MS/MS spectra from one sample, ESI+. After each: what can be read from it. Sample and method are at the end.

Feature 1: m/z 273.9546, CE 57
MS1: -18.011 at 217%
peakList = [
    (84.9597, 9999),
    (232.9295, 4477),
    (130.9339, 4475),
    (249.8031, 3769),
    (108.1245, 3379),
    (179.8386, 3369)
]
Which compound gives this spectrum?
Reads as inorganic or metal-containing ion. Observed at 625 s.

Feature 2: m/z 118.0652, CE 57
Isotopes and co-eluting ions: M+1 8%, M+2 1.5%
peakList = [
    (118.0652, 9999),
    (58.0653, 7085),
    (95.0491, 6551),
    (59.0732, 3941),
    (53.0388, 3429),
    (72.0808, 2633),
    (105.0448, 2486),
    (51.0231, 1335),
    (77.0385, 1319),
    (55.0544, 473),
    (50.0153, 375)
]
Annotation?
Composition C8H8N+; not identified further. Observed at 626 s.

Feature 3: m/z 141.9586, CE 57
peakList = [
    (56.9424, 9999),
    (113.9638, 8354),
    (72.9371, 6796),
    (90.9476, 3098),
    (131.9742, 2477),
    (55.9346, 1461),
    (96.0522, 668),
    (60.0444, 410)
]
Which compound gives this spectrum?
Reads as inorganic or metal-containing ion. Observed at 626 s.

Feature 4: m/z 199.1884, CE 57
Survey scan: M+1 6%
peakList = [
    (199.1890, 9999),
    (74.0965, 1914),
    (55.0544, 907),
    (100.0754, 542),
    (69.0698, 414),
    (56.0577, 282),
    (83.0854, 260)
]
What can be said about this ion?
[M+H]+ of C12H23NO; best candidate, uncertain: Azacyclotridecan-2-one, O=C1CCCCCCCCCCCN1. The selected precursor is its M+1 isotope peak. Observed at 626 s.

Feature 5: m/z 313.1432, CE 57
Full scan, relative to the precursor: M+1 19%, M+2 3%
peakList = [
    (91.0543, 9999, "C7H7+"),
    (149.0235, 2468, "C8H5O3+"),
    (65.0387, 1500, "C5H5+"),
    (84.9598, 467)
]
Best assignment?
[M+H]+ of C19H20O4; probably Benzyl butyl phthalate, CCCCOC(=O)c1ccccc1C(=O)OCc1ccccc1 or a near isomer. Observed at 626 s.
Candidates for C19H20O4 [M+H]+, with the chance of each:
0.83 Benzyl butyl phthalate, CCCCOC(=O)c1ccccc1C(=O)OCc1ccccc1
0.17 none of these

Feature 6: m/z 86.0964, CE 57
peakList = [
    (86.0965, 9999, "C5H12N+ (precursor)"),
    (58.0654, 1501, "C3H8N+ (C2H4 lost)"),
    (69.0701, 1008, "C5H9+ (NH3 lost)")
]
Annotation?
Likely formula C5H11N ([M+H]+, ion C5H12N+). Observed at 626 s.
Candidates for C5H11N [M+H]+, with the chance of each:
0.18 Piperidine, C1CCNCC1
0.82 none of these

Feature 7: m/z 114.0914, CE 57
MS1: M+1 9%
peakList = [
    (114.0914, 9999, "C6H12NO+ (precursor)"),
    (69.0698, 947, "C5H9+ (CH3NO lost)"),
    (79.0542, 918, "C6H7+ (H2O + NH3 lost)"),
    (72.9370, 809),
    (96.0807, 577, "C6H10N+ (H2O lost)"),
    (55.0545, 551, "C4H7+ (C2H5NO lost)"),
    (97.0640, 353, "C6H9O+ (NH3 lost)"),
    (90.9473, 335)
]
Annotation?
Likely formula C6H11NO ([M+H]+, ion C6H12NO+). Observed at 627 s.
Candidates, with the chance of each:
0.30 Caprolactam, OC1=NCCCCC1 as [M+H]+
0.06 Aminocaproic acid, NCCCCCC(=O)O as [M+H-H2O]+
0.64 none of these

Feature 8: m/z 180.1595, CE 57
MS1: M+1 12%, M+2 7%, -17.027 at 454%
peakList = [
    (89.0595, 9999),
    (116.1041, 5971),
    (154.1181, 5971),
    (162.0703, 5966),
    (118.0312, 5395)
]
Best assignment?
Best ion formula, uncertain: C8H22NO3+. Much of the strong signal is not assigned to this ion. Observed at 627 s.

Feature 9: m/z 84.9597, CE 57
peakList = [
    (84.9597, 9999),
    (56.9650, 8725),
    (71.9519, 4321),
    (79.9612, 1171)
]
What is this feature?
Reads as inorganic or metal-containing ion. This scan alone may not settle the call. Observed at 627 s.

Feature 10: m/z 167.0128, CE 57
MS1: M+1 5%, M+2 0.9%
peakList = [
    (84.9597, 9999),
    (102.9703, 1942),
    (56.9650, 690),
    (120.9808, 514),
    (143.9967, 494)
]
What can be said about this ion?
Reads as inorganic or metal-containing ion. Observed at 628 s.

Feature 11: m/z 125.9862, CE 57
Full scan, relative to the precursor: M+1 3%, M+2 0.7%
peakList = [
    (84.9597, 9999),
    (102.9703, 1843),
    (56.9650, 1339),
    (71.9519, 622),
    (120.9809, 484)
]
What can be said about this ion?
Likely calcium adduct ion: CaC3H4NO2+. Observed at 628 s.

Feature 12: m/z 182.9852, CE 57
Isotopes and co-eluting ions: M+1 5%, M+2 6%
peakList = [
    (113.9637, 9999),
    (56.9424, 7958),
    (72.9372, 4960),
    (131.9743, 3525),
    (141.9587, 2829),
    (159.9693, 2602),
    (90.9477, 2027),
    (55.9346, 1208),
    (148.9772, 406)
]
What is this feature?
Reads as inorganic or metal-containing ion. Observed at 628 s.

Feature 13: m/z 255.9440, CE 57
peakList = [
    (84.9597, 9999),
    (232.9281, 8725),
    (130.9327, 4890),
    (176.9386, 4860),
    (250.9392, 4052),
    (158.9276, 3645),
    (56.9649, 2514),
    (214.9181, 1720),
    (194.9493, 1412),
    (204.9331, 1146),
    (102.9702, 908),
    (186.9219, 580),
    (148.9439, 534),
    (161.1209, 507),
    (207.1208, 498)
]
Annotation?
Reads as inorganic or metal-containing ion. Observed at 628 s.

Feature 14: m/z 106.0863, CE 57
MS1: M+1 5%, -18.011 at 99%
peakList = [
    (88.0758, 9999, "C4H10NO+ (H2O lost)"),
    (70.0652, 9779, "C4H8N+ (2 H2O lost)"),
    (106.0863, 8710, "C4H12NO2+ (precursor)")
]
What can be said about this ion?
[M+H]+ of C4H11NO2, probably Diethanolamine, OCCNCCO. Observed at 628 s.
Candidates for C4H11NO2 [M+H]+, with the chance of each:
0.87 Diethanolamine, OCCNCCO
0.13 none of these

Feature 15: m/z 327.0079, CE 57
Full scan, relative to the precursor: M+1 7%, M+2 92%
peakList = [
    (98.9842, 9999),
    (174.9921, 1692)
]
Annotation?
Best ion formula, uncertain: C9H19Cl3O4P+. Class: Organic phosphoric acids and derivatives. Observed at 629 s.
Candidates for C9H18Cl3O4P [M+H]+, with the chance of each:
0.30 Tris(1-chloro-2-propyl)phosphate, CC(CCl)OP(=O)(OC(C)CCl)OC(C)CCl
0.04 Tris(2-chloropropyl) phosphate, CC(Cl)COP(=O)(OCC(C)Cl)OCC(C)Cl
0.66 none of these

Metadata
Mass spectrometer: Thermo Q Exactive HF hybrid Orbitrap
Run type: blank
Title: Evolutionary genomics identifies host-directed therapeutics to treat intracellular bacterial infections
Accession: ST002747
